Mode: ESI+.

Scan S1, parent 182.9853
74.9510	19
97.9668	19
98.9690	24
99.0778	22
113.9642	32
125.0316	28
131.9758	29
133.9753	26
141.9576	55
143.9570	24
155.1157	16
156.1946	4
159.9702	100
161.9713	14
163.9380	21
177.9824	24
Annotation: Likely inorganic or metal-containing ion. RT 51 s.

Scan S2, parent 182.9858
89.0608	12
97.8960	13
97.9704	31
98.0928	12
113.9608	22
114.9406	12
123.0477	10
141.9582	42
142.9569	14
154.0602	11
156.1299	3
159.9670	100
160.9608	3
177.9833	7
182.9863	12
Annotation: Likely inorganic or metal-containing ion. RT 52 s.

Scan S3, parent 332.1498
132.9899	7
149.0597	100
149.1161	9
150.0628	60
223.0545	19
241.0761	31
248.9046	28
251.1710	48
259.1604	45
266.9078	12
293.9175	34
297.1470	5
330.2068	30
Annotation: Ion formula C18H22NO5+; adduct and structure open. This scan alone may not settle the call. Much of the strong signal is not assigned to this ion. RT 54 s.

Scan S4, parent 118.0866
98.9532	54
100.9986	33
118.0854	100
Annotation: Tentative composition C5H12NO2+. This scan alone may not settle the call. RT 57 s.

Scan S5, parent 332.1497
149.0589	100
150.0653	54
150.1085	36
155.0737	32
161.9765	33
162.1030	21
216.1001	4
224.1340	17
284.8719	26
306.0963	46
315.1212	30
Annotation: Main product ions: 315.1212 C18H19O5+, 149.0589 C9H9O2+. Tentative composition C18H22NO5+. Much of the strong signal is not assigned to this ion. RT 59 s.

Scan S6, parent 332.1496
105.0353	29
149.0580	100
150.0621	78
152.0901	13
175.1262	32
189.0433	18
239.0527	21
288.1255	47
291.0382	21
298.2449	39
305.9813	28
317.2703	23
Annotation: Ion formula C18H22NO5+; adduct and structure open. This scan alone may not settle the call. Much of the strong signal is not assigned to this ion. RT 60 s.

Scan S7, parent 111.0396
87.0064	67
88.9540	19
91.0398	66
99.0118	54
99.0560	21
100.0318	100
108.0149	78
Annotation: No confident match or formula. RT 61 s.

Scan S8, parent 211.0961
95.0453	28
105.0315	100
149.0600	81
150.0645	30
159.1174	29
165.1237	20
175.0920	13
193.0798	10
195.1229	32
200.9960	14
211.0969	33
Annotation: Tentative composition C11H15O4+. This scan alone may not settle the call. Much of the strong signal is not assigned to this ion. RT 61 s.

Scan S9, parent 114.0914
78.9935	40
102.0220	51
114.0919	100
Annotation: Ion formula C6H12NO+; adduct and structure open. This scan alone may not settle the call. RT 62 s.

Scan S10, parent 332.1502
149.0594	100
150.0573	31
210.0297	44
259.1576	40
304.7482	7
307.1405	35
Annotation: Tentative composition C18H22NO5+. This scan alone may not settle the call. RT 74 s.
Structure candidates for C18H18O5 [M+NH4]+, most likely first: 0.30 Diethylene glycol dibenzoate, O=C(OCCOCCOC(=O)c1ccccc1)c1ccccc1; 0.70 not listed

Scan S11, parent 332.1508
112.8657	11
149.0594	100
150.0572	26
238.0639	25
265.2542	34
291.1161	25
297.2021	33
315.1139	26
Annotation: Tentative composition C18H22NO5+. This scan alone may not settle the call. RT 75 s.

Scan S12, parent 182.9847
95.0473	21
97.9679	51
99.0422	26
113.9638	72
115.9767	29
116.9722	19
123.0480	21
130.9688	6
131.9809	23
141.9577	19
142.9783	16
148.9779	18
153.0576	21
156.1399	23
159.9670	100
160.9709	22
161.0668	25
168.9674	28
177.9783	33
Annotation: Likely inorganic or metal-containing ion. This scan alone may not settle the call. RT 88 s.

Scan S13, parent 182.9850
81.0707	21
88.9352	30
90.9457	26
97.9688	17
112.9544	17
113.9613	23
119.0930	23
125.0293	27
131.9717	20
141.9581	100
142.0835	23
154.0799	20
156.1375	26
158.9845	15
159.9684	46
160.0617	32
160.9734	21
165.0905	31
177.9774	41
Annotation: Likely inorganic or metal-containing ion. This scan alone may not settle the call. RT 91 s.

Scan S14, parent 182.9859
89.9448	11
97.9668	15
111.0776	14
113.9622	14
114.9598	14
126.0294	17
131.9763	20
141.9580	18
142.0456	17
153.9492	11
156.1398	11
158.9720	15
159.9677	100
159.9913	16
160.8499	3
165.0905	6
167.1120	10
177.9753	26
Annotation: Likely inorganic or metal-containing ion. RT 92 s.

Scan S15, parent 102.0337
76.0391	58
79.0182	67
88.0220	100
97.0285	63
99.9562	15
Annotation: Unknown. RT 93 s.

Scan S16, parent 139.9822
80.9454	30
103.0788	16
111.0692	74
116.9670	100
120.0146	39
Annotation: Likely inorganic or metal-containing ion. This scan alone may not settle the call. RT 109 s.

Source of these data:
Organism listed for the study: Homo sapiens
MS platform: maXis
Preparation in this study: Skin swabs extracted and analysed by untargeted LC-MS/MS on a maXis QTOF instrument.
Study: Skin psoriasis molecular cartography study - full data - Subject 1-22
